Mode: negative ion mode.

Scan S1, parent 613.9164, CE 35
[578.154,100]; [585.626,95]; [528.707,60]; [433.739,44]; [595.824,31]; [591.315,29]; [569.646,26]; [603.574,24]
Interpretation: Reads as inorganic or metal-containing ion. Retention 1486 s.

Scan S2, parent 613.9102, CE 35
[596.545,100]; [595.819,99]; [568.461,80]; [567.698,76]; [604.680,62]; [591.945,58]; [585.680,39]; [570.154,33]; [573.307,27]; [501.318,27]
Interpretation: Reads as inorganic or metal-containing ion. The spectrum may be mixed. Retention 1704 s.

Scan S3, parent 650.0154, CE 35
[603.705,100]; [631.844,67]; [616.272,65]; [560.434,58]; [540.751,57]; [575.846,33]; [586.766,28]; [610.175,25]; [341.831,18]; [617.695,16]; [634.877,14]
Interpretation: Reads as inorganic or metal-containing ion. The spectrum may be mixed. Retention 1472 s.

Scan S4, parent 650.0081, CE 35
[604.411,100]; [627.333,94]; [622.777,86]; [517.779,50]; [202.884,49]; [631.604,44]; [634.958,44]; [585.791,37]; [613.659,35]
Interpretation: Reads as inorganic or metal-containing ion. Retention 1503 s.

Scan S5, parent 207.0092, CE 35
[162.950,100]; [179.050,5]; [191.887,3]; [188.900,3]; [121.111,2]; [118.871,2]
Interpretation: Reads as inorganic or metal-containing ion. The spectrum may be mixed. Retention 1564 s.

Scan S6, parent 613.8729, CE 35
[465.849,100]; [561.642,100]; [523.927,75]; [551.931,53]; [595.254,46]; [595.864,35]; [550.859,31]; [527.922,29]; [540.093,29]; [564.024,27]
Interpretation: Reads as inorganic or metal-containing ion. The spectrum may be mixed. Retention 1673 s.

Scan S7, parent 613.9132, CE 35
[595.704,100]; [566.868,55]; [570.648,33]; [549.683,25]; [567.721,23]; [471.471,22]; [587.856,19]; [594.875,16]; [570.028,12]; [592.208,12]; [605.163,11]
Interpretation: Reads as inorganic or metal-containing ion. Retention 1561 s.

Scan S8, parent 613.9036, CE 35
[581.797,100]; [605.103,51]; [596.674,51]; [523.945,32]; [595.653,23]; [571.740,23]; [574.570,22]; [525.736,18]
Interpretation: Reads as inorganic or metal-containing ion. The spectrum may be mixed. Retention 1473 s.

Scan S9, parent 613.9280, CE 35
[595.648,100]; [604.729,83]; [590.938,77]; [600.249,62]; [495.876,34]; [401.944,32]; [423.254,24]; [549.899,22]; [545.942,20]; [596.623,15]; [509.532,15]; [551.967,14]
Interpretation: Reads as inorganic or metal-containing ion. The spectrum may be mixed. Retention 1748 s.

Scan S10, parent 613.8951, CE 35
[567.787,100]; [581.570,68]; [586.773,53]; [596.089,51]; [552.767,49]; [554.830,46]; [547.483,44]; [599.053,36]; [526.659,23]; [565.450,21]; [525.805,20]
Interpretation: Reads as inorganic or metal-containing ion. The spectrum may be mixed. Retention 1770 s.

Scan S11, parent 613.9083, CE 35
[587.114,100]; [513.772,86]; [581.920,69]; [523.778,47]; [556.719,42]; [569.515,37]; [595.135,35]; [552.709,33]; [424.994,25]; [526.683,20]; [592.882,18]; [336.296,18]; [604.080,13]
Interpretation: Reads as inorganic or metal-containing ion. The spectrum may be mixed. Retention 1743 s.

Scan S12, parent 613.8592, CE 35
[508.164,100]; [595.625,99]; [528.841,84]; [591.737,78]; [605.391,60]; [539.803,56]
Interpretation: Reads as inorganic or metal-containing ion. Retention 1685 s.

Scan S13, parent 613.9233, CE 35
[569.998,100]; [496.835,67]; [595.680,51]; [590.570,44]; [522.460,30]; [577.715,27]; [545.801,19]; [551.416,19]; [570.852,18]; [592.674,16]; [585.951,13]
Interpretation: Reads as inorganic or metal-containing ion. The spectrum may be mixed. Retention 1804 s.

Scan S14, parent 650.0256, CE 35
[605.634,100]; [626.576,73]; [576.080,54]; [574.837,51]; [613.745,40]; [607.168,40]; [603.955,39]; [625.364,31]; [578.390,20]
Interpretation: Reads as inorganic or metal-containing ion. The spectrum may be mixed. Retention 1491 s.

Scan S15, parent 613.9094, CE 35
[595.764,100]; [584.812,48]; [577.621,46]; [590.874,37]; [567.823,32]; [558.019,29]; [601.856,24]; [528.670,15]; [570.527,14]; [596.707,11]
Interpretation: Reads as inorganic or metal-containing ion. The spectrum may be mixed. Retention 1591 s.

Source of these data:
Acquired on: LTQ-FT (Thermo Fisher Scientific)
Sample: a blank or control run
Project: LC-MS analysis of parsley
Repository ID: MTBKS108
